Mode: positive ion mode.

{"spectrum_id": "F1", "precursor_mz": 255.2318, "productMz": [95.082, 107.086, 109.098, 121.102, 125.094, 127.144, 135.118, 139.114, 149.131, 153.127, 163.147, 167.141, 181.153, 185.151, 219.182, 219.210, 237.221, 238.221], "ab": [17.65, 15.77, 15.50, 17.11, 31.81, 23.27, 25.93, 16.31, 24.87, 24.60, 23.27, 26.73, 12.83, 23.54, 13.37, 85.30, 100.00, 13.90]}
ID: Composition C16H31O2+; not identified further. It comes off at 9.5 min.

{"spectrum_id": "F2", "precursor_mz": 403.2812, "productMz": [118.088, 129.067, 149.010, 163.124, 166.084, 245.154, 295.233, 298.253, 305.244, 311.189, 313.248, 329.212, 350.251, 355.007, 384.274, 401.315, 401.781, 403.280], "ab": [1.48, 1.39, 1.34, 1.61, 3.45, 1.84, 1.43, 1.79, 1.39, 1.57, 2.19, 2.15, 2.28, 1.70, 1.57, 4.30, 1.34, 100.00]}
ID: Composition C23H40NaO4+; not identified further. Another ion of the same compound would help confirm this. It comes off at 9.5 min.

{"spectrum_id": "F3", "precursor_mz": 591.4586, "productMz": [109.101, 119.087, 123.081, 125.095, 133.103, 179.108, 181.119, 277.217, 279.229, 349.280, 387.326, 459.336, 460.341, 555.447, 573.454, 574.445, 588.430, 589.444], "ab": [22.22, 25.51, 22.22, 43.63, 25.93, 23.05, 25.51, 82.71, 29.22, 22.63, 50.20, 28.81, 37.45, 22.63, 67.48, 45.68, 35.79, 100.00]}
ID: Low-mass fragments fit 125.095 C8H13O+, 109.101 C8H13+. No formula scored well. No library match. It comes off at 9.5 min.

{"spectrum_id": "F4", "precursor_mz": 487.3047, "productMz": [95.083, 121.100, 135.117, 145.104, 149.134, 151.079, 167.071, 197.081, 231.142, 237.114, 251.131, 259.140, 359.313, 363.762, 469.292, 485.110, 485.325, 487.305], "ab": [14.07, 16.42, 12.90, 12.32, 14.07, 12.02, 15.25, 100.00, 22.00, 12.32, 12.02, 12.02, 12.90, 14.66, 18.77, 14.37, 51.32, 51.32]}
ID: Composition C29H43O6+; not identified further. It comes off at 9.6 min.

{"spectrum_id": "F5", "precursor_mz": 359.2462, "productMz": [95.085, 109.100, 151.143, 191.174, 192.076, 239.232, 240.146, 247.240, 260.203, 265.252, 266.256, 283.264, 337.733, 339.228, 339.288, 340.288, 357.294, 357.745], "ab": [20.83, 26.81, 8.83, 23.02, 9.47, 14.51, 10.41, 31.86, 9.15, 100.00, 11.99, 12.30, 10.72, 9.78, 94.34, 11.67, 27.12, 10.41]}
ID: Low-mass fragments fit 95.085 C7H11+. No formula scored well. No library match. It comes off at 9.6 min.

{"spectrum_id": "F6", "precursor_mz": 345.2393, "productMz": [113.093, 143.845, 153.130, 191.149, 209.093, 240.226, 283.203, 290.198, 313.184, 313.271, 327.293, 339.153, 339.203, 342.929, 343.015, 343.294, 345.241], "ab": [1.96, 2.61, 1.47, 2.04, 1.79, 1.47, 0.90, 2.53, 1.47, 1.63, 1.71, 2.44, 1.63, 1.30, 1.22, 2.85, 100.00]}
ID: Composition C20H34NaO3+; not identified further. Another ion of the same compound would help confirm this. It comes off at 9.6 min.

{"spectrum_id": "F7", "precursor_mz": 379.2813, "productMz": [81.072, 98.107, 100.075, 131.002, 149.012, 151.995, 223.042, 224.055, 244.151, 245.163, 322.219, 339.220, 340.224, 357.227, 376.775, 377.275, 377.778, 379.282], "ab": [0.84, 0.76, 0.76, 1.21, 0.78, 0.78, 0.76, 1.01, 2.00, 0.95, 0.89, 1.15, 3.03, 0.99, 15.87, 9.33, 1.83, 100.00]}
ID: Ion formula probably C21H40NaO4+. It comes off at 9.6 min.

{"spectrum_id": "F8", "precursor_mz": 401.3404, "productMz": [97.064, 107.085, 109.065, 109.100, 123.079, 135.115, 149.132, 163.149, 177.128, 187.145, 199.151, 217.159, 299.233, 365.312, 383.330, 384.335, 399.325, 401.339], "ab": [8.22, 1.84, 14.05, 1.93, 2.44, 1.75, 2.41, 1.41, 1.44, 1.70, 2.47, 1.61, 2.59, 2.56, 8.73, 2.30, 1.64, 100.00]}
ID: Ion formula probably C27H45O2+. Likely class: Steroids and steroid derivatives. It comes off at 9.8 min.
Candidates for C27H44O2 [M+H]+, with the chance of each: 7-alpha-hydroxy-4-cholesten-3-one, CC(C)CCCC(C)C1CCC2C3C(O)CC4=CC(=O)CCC4(C)C3CCC12C, p=7% | alfacalcidol, C=C1C(=CC=C2CCCC3(C)C2CCC3C(C)CCCC(C)C)CC(O)CC1O, p=6% | CC(C)CC(O)CC(C)C1CCC2C3CCC4=CC(=O)CCC4(C)C3CCC12C, p=5% | CC(C)CCCC(C)C1(O)CCC2C3CCC4=CC(=O)CCC4(C)C3CCC21C, p=5% | CCC(CCC(C)(C)O)C1CCC2C3CCC4=CC(=O)CCC4(C)C3CCC12C, p=5% | other, p=72%
Fragment ions: m/z 97.064 C6H9O+ | m/z 107.085 C8H11+ | m/z 109.065 C7H9O+ | m/z 109.100 C8H13+ | m/z 123.079 C8H11O+ | m/z 149.132 C11H17+ | m/z 177.128 C12H17O+ | m/z 217.159 C15H21O+ | m/z 383.330 C27H43O+ loss of H2O | m/z 401.339 C27H45O2+ (precursor)

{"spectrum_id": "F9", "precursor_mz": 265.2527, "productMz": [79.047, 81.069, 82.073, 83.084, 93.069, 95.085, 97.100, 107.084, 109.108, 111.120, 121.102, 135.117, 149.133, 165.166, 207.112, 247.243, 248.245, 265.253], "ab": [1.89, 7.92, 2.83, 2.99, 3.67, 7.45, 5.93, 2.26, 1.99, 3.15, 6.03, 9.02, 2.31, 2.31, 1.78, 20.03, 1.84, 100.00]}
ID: Composition C18H33O+; not identified further. This scan alone may not settle the call. It comes off at 9.8 min.
Fragment ions: m/z 81.069 C6H9+ | m/z 93.069 C7H9+ | m/z 95.085 C7H11+ | m/z 97.100 C7H13+ | m/z 121.102 C9H13+ | m/z 135.117 C10H15+ | m/z 149.133 C11H17+ | m/z 265.253 C18H33O+ (precursor)

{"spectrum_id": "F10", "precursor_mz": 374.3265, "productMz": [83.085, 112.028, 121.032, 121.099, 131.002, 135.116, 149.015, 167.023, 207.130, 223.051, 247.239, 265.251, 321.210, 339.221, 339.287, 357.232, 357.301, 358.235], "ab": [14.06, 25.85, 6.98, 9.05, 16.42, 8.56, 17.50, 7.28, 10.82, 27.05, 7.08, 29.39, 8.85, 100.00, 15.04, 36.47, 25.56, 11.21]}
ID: Composition C21H44NO4+; not identified further. Much of the strong signal is not assigned to this ion. It comes off at 9.8 min.

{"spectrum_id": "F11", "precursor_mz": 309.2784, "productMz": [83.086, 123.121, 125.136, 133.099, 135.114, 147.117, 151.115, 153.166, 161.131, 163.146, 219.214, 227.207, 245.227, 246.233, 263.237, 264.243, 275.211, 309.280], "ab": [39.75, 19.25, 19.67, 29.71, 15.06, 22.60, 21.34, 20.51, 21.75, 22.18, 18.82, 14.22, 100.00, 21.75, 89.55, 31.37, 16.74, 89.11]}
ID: Losses from the precursor: C2H6O to 263.237. Low-mass fragments fit 83.086 C6H11+. No formula scored well. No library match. It comes off at 9.9 min.

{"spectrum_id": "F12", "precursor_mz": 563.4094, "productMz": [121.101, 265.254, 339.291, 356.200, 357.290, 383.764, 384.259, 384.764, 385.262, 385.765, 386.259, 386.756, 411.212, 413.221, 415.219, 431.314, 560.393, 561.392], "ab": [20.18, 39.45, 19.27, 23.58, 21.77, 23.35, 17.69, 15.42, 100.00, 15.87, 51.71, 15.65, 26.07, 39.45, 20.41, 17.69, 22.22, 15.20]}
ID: Low-mass fragments fit 121.101 C9H13+. No formula scored well. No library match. It comes off at 9.9 min.

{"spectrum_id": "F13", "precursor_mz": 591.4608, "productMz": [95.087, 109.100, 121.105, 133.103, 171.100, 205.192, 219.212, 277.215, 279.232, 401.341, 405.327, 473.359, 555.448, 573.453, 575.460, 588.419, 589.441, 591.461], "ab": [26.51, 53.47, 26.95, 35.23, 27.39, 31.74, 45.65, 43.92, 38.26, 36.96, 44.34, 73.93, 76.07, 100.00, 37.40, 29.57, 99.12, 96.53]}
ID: Ion formula probably C36H63O6+. It comes off at 9.9 min.

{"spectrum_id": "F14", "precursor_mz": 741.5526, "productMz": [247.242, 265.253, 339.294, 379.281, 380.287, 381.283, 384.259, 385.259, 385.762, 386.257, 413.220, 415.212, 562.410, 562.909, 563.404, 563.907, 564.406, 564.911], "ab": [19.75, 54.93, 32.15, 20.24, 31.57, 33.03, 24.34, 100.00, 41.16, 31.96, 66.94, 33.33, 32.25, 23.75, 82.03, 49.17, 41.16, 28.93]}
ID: No formula scored well. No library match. It comes off at 9.9 min.

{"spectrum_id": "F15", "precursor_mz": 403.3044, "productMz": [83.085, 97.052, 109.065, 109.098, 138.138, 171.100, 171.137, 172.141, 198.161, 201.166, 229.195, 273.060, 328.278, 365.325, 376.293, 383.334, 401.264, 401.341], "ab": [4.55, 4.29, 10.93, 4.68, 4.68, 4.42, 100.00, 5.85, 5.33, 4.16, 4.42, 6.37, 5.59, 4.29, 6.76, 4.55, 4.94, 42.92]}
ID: C22H43O6+; most likely C22H42O6 as [M+H]+. No structure assigned. This scan alone may not settle the call. It comes off at 10.0 min.
Fragment ions: m/z 83.085 C6H11+ | m/z 109.065 C7H9O+ | m/z 171.137 C10H19O2+

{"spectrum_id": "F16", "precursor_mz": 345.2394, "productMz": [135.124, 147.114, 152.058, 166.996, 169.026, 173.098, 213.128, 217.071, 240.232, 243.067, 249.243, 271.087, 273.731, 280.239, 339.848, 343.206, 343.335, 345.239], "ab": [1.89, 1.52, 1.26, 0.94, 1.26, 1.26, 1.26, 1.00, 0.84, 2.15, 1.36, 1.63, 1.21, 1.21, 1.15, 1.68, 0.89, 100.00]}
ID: Composition C20H34NaO3+; not identified further. Another ion of the same compound would help confirm this. It comes off at 10.0 min.

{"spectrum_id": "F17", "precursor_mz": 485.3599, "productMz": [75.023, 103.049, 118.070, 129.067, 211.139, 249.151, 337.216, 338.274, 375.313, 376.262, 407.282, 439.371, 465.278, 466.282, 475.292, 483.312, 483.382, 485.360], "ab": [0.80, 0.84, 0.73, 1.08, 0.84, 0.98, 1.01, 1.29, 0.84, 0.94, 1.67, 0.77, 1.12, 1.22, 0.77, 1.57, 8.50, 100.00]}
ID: Composition C29H50NaO4+; not identified further. Another ion of the same compound would help confirm this. It comes off at 10.0 min.

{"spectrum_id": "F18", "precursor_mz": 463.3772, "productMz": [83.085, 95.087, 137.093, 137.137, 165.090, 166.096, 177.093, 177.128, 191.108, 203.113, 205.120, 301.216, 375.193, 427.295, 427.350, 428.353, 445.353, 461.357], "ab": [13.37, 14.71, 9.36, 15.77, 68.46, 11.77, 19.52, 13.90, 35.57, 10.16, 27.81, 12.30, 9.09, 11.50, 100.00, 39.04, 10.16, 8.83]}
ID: Composition C29H51O4+; not identified further. This scan alone may not settle the call. It comes off at 10.1 min.

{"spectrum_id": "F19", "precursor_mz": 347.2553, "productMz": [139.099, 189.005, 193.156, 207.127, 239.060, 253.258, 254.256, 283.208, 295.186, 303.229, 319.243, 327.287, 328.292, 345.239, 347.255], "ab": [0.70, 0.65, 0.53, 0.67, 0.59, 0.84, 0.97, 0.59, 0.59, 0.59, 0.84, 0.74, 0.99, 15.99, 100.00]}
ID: Ion formula probably C20H36NaO3+. This scan alone may not settle the call. It comes off at 10.1 min.

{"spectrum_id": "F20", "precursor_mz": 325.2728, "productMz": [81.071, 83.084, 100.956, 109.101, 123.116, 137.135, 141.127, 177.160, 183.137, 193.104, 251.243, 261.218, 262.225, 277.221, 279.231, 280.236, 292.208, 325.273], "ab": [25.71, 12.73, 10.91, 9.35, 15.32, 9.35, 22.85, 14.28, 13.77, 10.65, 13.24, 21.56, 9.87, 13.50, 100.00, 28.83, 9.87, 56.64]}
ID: Ion formula probably C20H37O3+. It comes off at 10.2 min.
Fragment ions: m/z 83.084 C6H11+ | m/z 109.101 C8H13+ | m/z 123.116 C9H15+ | m/z 141.127 C9H17O+ | m/z 183.137 C11H19O2+ | m/z 279.231 C18H31O2+ loss of C2H6O | m/z 325.273 C20H37O3+ (precursor)

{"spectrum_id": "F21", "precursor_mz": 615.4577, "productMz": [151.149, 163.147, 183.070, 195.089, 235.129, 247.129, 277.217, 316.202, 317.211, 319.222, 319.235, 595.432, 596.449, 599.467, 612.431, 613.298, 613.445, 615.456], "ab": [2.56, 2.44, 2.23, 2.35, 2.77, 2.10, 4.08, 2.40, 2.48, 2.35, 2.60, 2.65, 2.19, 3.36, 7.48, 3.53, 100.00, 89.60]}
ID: Ion formula probably C36H64NaO6+. This scan alone may not settle the call. It comes off at 10.2 min.

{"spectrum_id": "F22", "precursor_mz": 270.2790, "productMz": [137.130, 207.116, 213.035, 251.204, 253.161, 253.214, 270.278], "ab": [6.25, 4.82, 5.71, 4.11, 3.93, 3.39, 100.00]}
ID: Ion formula probably C17H36NO+. It comes off at 10.3 min.

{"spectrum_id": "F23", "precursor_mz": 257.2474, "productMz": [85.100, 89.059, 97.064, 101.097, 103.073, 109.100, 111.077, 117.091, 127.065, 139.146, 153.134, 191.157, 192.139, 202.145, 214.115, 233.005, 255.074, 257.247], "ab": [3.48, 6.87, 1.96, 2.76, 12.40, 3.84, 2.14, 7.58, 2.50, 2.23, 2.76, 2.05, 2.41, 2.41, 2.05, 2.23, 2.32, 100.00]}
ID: Composition C16H33O2+; not identified further. It comes off at 10.3 min.

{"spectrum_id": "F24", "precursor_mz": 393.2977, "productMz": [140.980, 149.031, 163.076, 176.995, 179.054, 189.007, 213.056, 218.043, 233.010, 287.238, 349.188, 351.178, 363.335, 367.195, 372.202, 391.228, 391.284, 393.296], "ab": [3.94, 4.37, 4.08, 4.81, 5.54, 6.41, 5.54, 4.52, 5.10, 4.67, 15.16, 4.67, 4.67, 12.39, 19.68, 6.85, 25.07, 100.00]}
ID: Ion formula probably C22H42NaO4+. Another ion of the same compound would help confirm this. It comes off at 10.3 min.

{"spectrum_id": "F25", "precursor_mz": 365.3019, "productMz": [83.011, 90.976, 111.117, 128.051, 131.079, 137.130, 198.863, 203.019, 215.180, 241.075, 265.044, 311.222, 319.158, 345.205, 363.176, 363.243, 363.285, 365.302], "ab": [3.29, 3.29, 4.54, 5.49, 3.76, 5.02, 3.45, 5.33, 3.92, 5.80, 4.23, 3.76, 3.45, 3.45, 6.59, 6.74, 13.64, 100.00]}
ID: Ion formula probably C21H42NaO3+. This scan alone may not settle the call. It comes off at 10.3 min.

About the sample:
Organism: Mus musculus
Mass spectrometer: maXis
Extract: ethanol-water (9:1)
Antibiotics: none
Time: 11 months
Health: HCC
Treatment: high-fat diet
Method: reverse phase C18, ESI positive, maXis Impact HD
Strain: C57Bl/6
Material: feces
Dataset: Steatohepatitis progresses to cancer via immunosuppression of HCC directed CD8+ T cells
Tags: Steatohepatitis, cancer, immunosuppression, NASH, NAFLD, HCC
